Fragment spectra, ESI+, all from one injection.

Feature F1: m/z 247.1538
89.0238|100.0 C3H5O3+; 90.0274|3.4; 107.0355|6.1
117.0182|15.7 C4H5O4+; 135.0269|11.9; 145.0863|18.5 C7H13O3+
155.0714|3.2; 173.0799|17.6 C8H13O4+ (C4H10O lost); 191.0936|8.2
Call: Ion C12H23O5+, likely [M+H]+ of C12H22O5; structure open. This scan alone may not settle the call. Observed at 282 s.
Structure candidates for C12H22O5 [M+H]+, most likely first: 0.17 dibutyl (s)-malate, CCCCOC(=O)CC(O)C(=O)OCCCC | 0.05 butyl 2-(2-butoxy-2-oxoethoxy)acetate, CCCCOC(=O)COCC(=O)OCCCC | 0.78 other

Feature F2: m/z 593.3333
124.0759|6.4 C7H10NO+; 180.1023|100.0 C10H14NO2+; 181.1053|9.8
303.1713|87.8; 304.1750|20.3; 343.1648|16.7 C19H23N2O4+
344.1711|9.3; 357.2813|5.4; 468.2505|13.6
593.3341|23.1 precursor
Call: [M+H]+ of C33H44N4O6; best candidate, uncertain: Urobilinogen, CCC1=C(C)C(Cc2[nH]c(Cc3[nH]c(CC4NC(=O)C(C)=C4CC)c(C)c3CCC(=O)O)c(CCC(=O)O)c2C)NC1=O. Likely class: Tetrapyrroles and derivatives. Observed at 278 s.
Structure candidates for C33H44N4O6 [M+H]+, most likely first: 0.69 Urobilinogen, CCC1=C(C)C(Cc2[nH]c(Cc3[nH]c(CC4NC(=O)C(C)=C4CC)c(C)c3CCC(=O)O)c(CCC(=O)O)c2C)NC1=O | 0.06 CCC1=C(C)C(Cc2[nH]c(Cc3[nH]c(CC4NC(=O)C(CC)=C4C)c(C)c3CCC(=O)O)c(CCC(=O)O)c2C)NC1=O | 0.25 other

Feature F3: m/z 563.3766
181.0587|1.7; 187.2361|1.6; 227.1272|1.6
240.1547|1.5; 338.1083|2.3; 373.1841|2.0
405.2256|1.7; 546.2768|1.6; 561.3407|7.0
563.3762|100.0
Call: Tentative composition C27H56NaO10+. This ion alone may not settle the call. Observed at 276 s.

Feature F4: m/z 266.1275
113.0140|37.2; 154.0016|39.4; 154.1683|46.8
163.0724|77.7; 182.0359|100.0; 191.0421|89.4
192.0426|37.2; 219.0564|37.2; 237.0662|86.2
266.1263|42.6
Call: No formula scored well. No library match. Observed at 283 s.

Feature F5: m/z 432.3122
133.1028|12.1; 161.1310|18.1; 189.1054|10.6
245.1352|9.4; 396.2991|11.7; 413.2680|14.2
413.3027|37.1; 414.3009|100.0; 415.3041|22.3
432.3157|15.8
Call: The ion is C26H42NO4+. This scan alone may not settle the call. Observed at 276 s.

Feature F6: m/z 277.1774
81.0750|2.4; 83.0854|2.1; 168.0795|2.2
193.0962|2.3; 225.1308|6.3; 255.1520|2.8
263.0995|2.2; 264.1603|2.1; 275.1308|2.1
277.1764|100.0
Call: Tentative composition C15H26NaO3+. This scan alone may not settle the call. Observed at 278 s.

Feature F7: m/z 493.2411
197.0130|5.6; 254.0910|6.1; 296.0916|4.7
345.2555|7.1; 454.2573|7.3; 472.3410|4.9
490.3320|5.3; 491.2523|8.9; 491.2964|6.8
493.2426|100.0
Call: Tentative composition C24H38NaO9+. This ion alone may not settle the call. Observed at 277 s.

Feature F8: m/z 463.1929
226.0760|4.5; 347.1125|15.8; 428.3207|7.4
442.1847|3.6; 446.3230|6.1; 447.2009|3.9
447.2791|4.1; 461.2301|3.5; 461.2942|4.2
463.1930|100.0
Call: Tentative composition C22H32NaO9+. Observed at 277 s.

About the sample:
Organism: Homo sapiens
Instrument: maXis
Material: feces
Dataset: Danone fermentation study
Tags: fecal, fermentation, fermented foods
